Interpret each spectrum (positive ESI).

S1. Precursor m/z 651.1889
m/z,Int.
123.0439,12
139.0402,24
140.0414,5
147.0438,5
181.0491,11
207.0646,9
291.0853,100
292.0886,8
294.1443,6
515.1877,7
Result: Best ion formula, uncertain: C28H36NaO16+. Confidence 0.80. RT = 97 s.
Assigned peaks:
  m/z 515.1877 C25H32NaO10+ (C3H4O6 lost)
  m/z 291.0853 C15H15O6+
  m/z 207.0646 C11H11O4+
  m/z 181.0491 C9H9O4+
  m/z 147.0438 C9H7O2+
  m/z 123.0439 C7H7O2+

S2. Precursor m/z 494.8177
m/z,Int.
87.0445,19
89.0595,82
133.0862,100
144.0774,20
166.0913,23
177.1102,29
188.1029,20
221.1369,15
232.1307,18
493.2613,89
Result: Small ions: 89.0595 C4H9O2+, 87.0445 C4H7O2+. RT = 210 s

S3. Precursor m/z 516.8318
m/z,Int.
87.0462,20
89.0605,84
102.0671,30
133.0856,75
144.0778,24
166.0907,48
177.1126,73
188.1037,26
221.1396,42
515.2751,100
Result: No annotation. RT = 213 s
